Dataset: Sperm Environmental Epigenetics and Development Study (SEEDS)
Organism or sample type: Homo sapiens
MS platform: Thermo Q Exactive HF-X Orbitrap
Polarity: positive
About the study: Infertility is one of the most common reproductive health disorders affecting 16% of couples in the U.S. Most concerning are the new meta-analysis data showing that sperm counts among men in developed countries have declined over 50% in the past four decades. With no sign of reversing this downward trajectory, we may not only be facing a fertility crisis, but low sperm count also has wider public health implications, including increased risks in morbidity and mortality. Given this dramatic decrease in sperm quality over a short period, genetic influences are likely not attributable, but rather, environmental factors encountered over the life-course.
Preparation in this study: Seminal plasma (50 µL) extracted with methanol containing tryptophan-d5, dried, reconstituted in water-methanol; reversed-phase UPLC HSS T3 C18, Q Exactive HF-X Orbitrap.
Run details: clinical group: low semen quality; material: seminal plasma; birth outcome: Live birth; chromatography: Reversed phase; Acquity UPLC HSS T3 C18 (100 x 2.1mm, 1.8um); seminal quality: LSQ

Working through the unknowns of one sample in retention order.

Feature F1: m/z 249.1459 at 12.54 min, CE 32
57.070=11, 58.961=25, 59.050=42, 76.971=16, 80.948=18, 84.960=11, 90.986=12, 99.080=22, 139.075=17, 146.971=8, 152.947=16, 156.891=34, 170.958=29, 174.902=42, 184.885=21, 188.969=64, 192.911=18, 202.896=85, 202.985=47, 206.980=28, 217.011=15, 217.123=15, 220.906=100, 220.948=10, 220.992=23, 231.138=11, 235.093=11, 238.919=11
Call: Reads as inorganic or metal-containing ion. Confidence 0.80. The spectrum may be mixed.

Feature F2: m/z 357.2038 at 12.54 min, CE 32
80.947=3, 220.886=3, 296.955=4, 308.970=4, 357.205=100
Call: Tentative composition C20H30NaO4+. This scan alone may not settle the call.

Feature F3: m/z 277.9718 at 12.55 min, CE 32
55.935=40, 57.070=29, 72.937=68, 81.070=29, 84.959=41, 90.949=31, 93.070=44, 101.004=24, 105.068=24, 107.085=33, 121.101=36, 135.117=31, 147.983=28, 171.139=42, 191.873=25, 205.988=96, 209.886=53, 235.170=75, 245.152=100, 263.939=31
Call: By mass alone: 57.070 C4H9+. No confident formula. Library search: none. The spectrum may be mixed.

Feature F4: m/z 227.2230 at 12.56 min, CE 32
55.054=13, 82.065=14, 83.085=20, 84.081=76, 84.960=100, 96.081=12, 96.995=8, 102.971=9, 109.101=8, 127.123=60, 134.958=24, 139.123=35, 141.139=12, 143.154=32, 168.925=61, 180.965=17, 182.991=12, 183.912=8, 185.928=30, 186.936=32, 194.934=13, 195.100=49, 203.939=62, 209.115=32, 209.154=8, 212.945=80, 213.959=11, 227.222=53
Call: Tentative composition C12H27N4+. This spectrum alone may not be enough to confirm it. Much of the strong signal is not assigned to this ion. The spectrum may be mixed.

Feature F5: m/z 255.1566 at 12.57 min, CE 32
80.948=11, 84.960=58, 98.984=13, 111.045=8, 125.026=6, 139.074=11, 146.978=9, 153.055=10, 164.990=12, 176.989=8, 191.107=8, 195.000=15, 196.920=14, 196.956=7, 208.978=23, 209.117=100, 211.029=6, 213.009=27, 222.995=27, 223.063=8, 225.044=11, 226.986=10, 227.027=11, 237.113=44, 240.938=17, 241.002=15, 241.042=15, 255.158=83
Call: Tentative composition C12H24NaO4+. This spectrum alone may not be enough to confirm it. Much of the strong signal is not assigned to this ion. The spectrum may be mixed.

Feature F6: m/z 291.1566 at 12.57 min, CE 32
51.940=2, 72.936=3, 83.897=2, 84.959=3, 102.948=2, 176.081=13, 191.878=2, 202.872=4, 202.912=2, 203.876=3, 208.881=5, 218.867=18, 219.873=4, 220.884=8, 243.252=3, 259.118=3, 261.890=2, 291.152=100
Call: Reads as inorganic or metal-containing ion. Confidence 0.80.

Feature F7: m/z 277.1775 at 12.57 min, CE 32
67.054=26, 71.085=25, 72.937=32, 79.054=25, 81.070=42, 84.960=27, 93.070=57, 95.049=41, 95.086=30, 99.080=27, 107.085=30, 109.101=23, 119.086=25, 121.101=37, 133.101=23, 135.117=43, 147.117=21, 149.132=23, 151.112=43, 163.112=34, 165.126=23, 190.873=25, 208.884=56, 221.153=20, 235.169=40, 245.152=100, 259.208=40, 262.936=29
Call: Reads as inorganic or metal-containing ion. This scan alone may not settle the call. Confidence 0.78. The spectrum may be mixed.

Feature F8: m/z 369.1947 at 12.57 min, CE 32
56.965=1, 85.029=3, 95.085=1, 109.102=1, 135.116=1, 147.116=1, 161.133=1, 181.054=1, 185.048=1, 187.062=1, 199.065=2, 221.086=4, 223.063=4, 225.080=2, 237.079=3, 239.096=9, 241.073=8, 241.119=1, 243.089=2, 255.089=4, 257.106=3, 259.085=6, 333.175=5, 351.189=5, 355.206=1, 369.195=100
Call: By mass alone: 161.133 C12H17+, 147.116 C11H15+, 95.085 C7H11+, 85.029 C4H5O2+. No confident formula. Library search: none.
